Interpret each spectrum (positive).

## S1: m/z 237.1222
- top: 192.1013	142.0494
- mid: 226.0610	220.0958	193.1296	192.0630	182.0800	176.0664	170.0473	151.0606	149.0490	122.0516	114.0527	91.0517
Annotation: Best ion formula, uncertain: C12H17N2O3+. This scan alone may not settle the call. (p = 0.79). Retention time: 1.4 min.
Peak formulas, by exact mass: m/z 142.0494 C6H8NO3+ loss of C6H9N | m/z 182.0800 C9H12NO3+ loss of C3H5N | m/z 192.1013 C11H14NO2+ loss of CH3NO | m/z 220.0958 C12H14NO3+ loss of NH3
Possible structures for C12H18N2O4 [M+H-H2O]+ (probability): 30% pyrraline, NC(CCCCn1c(C=O)ccc1CO)C(=O)O | 70% not listed

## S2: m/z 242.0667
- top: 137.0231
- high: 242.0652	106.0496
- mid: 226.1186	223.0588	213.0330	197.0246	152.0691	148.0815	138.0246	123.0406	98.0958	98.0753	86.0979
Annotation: C10H12NO6+; most likely C10H11NO6 as [M+H]+. No structure assigned. This scan alone may not settle the call. (p = 0.84). Retention time: 1.4 min.
Peak formulas, by exact mass: m/z 106.0496 C3H8NO3+ | m/z 137.0231 C7H5O3+ | m/z 242.0652 C10H12NO6+ (precursor)
Possible structures for C10H11NO6 [M+H]+ (probability): 38% N-(2,3-Dihydroxybenzoyl)-serine, O=C(NC(CO)C(=O)O)c1cccc(O)c1O | 5% 2-[(2,4-dihydroxybenzoyl)amino]-3-hydroxypropanoic acid, O=C(NC(CO)C(=O)O)c1ccc(O)cc1O | 57% not listed

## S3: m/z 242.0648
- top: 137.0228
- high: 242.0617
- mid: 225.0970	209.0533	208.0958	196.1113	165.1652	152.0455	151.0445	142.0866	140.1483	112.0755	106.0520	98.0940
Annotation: Best ion formula, uncertain: C10H12NO6+. (p = 0.86). Retention time: 1.4 min.
Peak formulas, by exact mass: m/z 112.0755 C6H10NO+ | m/z 137.0228 C7H5O3+ | m/z 142.0866 C7H12NO2+ loss of C3O4
Possible structures for C10H11NO6 [M+H]+ (probability): 47% N-(2,3-Dihydroxybenzoyl)-serine, O=C(NC(CO)C(=O)O)c1cccc(O)c1O | 53% not listed

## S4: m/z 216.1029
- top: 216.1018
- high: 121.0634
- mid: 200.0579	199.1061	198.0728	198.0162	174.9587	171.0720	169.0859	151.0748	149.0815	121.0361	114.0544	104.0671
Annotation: Small ions: 114.0544 C5H8NO2+. Formula: undetermined. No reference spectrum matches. Retention time: 1.5 min.

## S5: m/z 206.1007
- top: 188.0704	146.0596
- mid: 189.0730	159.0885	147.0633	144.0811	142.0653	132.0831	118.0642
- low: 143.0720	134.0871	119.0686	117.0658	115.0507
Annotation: Small ions: 144.0811 C10H10N+. Formula: undetermined. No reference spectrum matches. Retention time: 1.5 min.

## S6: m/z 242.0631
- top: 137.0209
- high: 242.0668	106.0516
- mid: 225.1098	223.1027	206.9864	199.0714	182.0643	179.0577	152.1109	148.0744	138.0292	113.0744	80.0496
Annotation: Small ions: 138.0292 C5H4N3O2+, 80.0496 C5H6N+. Formula: undetermined. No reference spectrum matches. Retention time: 1.5 min.

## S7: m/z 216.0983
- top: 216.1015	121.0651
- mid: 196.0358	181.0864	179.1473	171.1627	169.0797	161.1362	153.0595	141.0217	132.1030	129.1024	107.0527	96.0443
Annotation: Small ions: 129.1024 C6H13N2O+, 121.0651 C8H9O+, 96.0443 C5H6NO+. Formula: undetermined. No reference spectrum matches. Retention time: 1.5 min.

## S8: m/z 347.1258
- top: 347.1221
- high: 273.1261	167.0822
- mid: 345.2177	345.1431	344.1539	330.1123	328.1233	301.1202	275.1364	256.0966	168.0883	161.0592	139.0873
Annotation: Neutral losses: CH2O2 to 301.1202, C2H2O3 to 273.1261. Formula: undetermined. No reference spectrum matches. Retention time: 1.7 min.

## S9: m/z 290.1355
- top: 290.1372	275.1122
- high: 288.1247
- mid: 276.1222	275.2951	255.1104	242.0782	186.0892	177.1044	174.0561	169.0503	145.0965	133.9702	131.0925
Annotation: Small ions: 145.0965 C6H13N2O2+. Formula: undetermined. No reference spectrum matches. Retention time: 1.7 min.

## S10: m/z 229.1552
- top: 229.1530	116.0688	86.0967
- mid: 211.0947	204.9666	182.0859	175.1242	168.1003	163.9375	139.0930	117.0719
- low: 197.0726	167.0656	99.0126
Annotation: Best ion formula, uncertain: C11H21N2O3+. Retention time: 1.7 min.

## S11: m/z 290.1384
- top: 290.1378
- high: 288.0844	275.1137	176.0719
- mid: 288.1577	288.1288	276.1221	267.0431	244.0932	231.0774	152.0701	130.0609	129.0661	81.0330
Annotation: C16H20NO4+; most likely C16H19NO4 as [M+H]+. No structure assigned. Retention time: 1.7 min.

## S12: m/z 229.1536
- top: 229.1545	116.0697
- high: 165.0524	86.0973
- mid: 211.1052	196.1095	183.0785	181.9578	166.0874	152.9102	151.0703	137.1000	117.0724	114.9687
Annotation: C11H21N2O3+; most likely C11H20N2O3 as [M+H]+. No structure assigned. Class: Carboxylic acids and derivatives. This scan alone may not settle the call. (p = 0.91). Retention time: 1.8 min.
Peak formulas, by exact mass: m/z 116.0697 C5H10NO2+ | m/z 229.1545 C11H21N2O3+ (precursor)
Possible structures for C11H20N2O3 [M+H]+ (probability): 12% H-Ile-Pro-OH, CCC(C)C(N)C(=O)N1CCCC1C(=O)O | 11% Leucylproline, CC(C)CC(N)C(=O)N1CCCC1C(=O)O | 77% not listed

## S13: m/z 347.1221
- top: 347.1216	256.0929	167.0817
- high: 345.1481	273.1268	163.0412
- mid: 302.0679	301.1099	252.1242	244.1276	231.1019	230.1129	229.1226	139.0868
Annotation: Small ions: 167.0817 C8H11N2O2+, 139.0868 C7H11N2O+. Formula: undetermined. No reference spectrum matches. Retention time: 1.8 min.

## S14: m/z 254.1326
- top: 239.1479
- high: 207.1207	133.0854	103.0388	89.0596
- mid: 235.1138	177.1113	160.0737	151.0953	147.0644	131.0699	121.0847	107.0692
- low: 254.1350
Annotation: Likely magnesium adduct ion: MgC8H21N3O3Na+. (p = 0.52). Retention time: 1.8 min.

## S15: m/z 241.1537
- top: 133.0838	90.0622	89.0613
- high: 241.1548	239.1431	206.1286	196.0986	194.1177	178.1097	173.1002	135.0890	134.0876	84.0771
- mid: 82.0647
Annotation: Best ion formula, uncertain: C12H21N2O3+. This scan alone may not settle the call. Retention time: 1.8 min.

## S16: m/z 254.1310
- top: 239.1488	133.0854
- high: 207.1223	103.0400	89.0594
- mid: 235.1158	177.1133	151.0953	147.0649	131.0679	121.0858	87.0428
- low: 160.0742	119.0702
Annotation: Formula: undetermined. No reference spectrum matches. Retention time: 1.8 min.

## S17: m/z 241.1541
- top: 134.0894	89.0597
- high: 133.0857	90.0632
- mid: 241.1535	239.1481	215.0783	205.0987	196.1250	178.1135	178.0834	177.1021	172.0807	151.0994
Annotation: Small ions: 133.0857 C6H13O3+, 89.0597 C4H9O2+. Commonly read as 133.0857 (polyethylene glycol unit), 89.0597 (polyethylene glycol unit), though other structures fit. Formula: undetermined. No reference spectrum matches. Retention time: 1.8 min.

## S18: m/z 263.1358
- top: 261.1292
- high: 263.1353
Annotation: Best ion formula, uncertain: C12H20N2NaO3+. This ion alone may not settle the call. Retention time: 1.8 min.

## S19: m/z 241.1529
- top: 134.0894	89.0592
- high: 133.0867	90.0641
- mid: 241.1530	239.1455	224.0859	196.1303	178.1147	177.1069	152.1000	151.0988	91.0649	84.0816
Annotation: Small ions: 89.0592 C4H9O2+. Commonly read as 89.0592 (polyethylene glycol unit), though other structures fit. Formula: undetermined. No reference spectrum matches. Retention time: 1.8 min.

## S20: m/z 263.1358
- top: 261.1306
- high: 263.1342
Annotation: Best ion formula, uncertain: C12H20N2NaO3+. This ion alone may not settle the call. Retention time: 1.8 min.

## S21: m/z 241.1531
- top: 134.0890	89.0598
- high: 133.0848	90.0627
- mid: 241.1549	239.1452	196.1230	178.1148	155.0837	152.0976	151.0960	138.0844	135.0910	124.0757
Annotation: Best ion formula, uncertain: C12H21N2O3+. This scan alone may not settle the call. Retention time: 1.9 min.

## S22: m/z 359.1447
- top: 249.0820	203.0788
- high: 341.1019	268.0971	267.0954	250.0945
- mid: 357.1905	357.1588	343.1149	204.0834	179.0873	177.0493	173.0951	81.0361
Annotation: Best ion formula, uncertain: C15H23N2O8+. The call may need more than this one scan. Retention time: 1.9 min.

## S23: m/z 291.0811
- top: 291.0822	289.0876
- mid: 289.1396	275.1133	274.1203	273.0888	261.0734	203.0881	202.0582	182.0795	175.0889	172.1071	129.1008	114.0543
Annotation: Small ions: 114.0543 C5H8NO2+. Formula: undetermined. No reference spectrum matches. Retention time: 1.9 min.

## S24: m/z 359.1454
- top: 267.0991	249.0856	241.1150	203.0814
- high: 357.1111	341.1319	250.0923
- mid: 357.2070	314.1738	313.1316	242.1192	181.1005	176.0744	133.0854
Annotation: Small ions: 133.0854 C6H13O3+. Formula: undetermined. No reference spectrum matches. Retention time: 1.9 min.

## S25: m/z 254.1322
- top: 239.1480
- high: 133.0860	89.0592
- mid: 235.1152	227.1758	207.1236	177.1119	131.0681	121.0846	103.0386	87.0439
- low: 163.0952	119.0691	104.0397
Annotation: Small ions: 89.0592 C4H9O2+. Commonly read as 89.0592 (polyethylene glycol unit), though other structures fit. Formula: undetermined. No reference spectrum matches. Retention time: 1.9 min.

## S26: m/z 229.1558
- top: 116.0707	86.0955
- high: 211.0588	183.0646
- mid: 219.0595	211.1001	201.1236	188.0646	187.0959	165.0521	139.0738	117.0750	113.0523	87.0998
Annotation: Small ions: 116.0707 C5H10NO2+. Formula: undetermined. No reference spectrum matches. Retention time: 1.9 min.

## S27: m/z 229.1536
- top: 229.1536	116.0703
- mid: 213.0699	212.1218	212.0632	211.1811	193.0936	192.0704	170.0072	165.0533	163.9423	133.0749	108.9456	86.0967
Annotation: C11H21N2O3+; most likely C11H20N2O3 as [M+H]+. No structure assigned. Class: Carboxylic acids and derivatives. This scan alone may not settle the call. (p = 0.92). Retention time: 1.9 min.
Peak formulas, by exact mass: m/z 86.0967 C5H12N+ | m/z 116.0703 C5H10NO2+ | m/z 133.0749 C8H9N2+ loss of C3H12O3 | m/z 229.1536 C11H21N2O3+ (precursor)
Possible structures for C11H20N2O3 [M+H]+ (probability): 11% Leucylproline, CC(C)CC(N)C(=O)N1CCCC1C(=O)O | 10% H-Ile-Pro-OH, CCC(C)C(N)C(=O)N1CCCC1C(=O)O | 79% not listed

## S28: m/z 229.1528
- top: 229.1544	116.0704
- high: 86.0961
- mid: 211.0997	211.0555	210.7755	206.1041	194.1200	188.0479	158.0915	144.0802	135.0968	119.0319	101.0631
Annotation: Small ions: 158.0915 C6H12N3O2+, 116.0704 C5H10NO2+, 86.0961 C5H12N+. Commonly read as 86.0961 (leucine or isoleucine immonium), though other structures fit. Formula: undetermined. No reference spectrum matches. Retention time: 1.9 min.

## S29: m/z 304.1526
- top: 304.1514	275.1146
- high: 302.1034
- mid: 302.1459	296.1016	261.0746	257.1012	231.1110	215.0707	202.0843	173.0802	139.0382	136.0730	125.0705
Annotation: Small ions: 125.0705 C6H9N2O+. Formula: undetermined. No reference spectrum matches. Retention time: 1.9 min.

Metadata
Source: Homo sapiens
Acquired on: maXis impact HD
Preparation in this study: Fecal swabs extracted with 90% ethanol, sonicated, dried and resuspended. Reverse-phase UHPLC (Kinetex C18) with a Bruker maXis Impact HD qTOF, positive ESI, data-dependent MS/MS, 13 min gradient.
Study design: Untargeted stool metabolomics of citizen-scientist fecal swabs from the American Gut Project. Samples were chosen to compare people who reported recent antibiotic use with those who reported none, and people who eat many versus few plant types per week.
Sample metadata: extract: 90% ethanol-water; material: stool (fecal swab); method: reverse-phase C18 LC-MS, maXis Impact HD qTOF
Project: American Gut Phase 1 - Metabolomics
Keywords: human, stool, fecal, metabolome
